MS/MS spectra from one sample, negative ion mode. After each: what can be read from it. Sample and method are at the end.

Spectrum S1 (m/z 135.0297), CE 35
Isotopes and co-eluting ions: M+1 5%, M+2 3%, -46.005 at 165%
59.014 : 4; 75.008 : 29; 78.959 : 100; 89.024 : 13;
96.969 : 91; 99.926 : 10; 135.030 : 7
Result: Main product ions: 89.024 C3H5O3-, 75.008 C2H3O3-. Best ion formula, uncertain: C4H7O5-. Some main peaks are unassigned, so the spectrum may be mixed. RT = 49 s

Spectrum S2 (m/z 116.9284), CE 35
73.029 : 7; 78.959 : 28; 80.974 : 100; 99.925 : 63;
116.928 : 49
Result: Likely inorganic or metal-containing ion. Confidence 0.80. RT = 50 s

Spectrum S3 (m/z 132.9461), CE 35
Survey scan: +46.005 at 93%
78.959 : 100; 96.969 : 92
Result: Likely inorganic or metal-containing ion. This scan alone may not settle the call. Confidence 0.78. RT = 50 s

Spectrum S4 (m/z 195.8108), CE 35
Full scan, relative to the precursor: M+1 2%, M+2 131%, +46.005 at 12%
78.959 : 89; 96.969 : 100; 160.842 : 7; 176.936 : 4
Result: Likely inorganic or metal-containing ion. Confidence 0.80. RT = 57 s

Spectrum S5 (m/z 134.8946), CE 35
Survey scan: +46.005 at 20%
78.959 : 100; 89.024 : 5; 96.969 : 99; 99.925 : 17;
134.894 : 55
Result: Likely inorganic or metal-containing ion. Confidence 0.80. RT = 54 s

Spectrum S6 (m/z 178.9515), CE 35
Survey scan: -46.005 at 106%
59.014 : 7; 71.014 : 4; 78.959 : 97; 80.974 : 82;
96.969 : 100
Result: Likely inorganic or metal-containing ion. Confidence 0.80. RT = 49 s

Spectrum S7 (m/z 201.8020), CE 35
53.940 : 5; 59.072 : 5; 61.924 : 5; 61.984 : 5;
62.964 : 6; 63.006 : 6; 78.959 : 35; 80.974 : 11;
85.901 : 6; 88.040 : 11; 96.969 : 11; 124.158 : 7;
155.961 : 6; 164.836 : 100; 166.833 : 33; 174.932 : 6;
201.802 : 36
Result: Likely inorganic or metal-containing ion. Confidence 0.80. RT = 53 s

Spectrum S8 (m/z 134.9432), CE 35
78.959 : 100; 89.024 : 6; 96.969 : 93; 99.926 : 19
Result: Likely inorganic or metal-containing ion. Confidence 0.80. The spectrum may be mixed. RT = 57 s

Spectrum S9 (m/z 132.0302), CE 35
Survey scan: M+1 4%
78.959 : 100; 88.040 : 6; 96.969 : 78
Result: Best ion formula, uncertain: C4H6NO4-. Some main peaks are unassigned, so the spectrum may be mixed. RT = 54 s

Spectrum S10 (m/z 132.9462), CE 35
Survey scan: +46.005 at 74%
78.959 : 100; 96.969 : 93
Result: Likely inorganic or metal-containing ion. This scan alone may not settle the call. Confidence 0.78. RT = 55 s

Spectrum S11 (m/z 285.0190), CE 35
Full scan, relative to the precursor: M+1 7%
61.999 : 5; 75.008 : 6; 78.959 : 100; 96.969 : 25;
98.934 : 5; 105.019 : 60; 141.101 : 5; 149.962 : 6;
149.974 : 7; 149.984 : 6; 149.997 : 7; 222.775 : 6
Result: Likely inorganic or metal-containing ion. Confidence 0.65. RT = 51 s

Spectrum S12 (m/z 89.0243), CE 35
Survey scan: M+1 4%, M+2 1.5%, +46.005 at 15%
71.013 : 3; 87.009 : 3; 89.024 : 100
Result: Likely formula C3H6O3 ([M-H]-, ion C3H5O3-). This scan alone may not settle the call. Confidence 0.92. RT = 55 s.
Structure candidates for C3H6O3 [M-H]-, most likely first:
- Lactic acid, CC(O)C(=O)O, p=0.30
- Glyceraldehyde, O=CC(O)CO, p=0.21
- something else, p=0.49

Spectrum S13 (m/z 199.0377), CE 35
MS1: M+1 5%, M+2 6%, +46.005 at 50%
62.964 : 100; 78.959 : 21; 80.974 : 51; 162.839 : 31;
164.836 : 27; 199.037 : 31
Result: Likely formula C5H13O6P ([M-H]-, ion C5H12O6P-). Confidence 0.74. RT = 56 s.
Structure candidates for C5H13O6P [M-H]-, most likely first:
- OCC(CO)(CO)COP(O)O, p=0.19
- [(2R,3S)-2,3,4-trihydroxypentyl] dihydrogen phosphite, CC(O)C(O)C(O)COP(O)O, p=0.06
- something else, p=0.75

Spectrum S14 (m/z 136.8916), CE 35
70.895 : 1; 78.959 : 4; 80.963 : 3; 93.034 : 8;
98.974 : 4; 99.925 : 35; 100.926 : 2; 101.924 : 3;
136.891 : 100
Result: Likely inorganic or metal-containing ion. Confidence 0.80. RT = 55 s

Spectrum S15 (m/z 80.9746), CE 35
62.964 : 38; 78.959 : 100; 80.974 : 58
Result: Ion formula H2O3P-; adduct and structure open. Possibly formed in the source. RT = 51 s

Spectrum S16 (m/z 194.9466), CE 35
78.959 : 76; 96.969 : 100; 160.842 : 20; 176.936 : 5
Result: Likely inorganic or metal-containing ion. Confidence 0.80. RT = 51 s

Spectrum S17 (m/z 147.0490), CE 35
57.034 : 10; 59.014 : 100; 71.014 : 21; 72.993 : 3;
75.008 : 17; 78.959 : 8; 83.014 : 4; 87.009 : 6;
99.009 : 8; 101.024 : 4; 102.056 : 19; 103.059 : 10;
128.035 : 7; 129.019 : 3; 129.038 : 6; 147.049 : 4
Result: Likely glutamic acid, NC(CCC(=O)O)C(=O)O (C5H9NO4, [M-H]-). Class: Carboxylic acids and derivatives. The selected precursor is its M+1 isotope peak. Confidence 0.84. The spectrum may be mixed. RT = 50 s

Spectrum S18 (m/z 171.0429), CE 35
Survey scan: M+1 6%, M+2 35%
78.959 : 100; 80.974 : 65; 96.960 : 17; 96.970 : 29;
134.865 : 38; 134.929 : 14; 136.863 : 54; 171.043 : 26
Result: Likely inorganic or metal-containing ion. Confidence 0.80. RT = 51 s

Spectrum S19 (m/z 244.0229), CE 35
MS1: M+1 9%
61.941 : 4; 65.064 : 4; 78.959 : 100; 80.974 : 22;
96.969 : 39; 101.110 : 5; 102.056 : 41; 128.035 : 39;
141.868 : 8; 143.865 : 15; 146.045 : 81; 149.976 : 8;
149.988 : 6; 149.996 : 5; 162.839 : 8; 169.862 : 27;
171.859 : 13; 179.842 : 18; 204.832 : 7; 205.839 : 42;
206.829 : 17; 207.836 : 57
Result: Fragments: 146.045 C5H8NO4-, 128.035 C5H6NO3-, 102.056 C4H8NO2-, 96.969 H2O4P-, 80.974 H2O3P-, 78.959 O3P-. Likely formula C5H12NO8P ([M-H]-, ion C5H11NO8P-). Confidence 0.85. RT = 52 s

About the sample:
Source: Homo sapiens
Acquired on: Thermo Fusion Tribrid Orbitrap
Preparation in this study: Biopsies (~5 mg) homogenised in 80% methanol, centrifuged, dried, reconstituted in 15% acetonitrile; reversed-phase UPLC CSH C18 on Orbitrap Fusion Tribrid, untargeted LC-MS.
This injection: material: colon biopsy; clinical group: non-IBD control; treatment: none (non-IBD control); chromatography: Reversed phase; ACQUITY UPLC CSH C18 (100 x 1 mm, 1.7 um); sample source: Biopsy
Study: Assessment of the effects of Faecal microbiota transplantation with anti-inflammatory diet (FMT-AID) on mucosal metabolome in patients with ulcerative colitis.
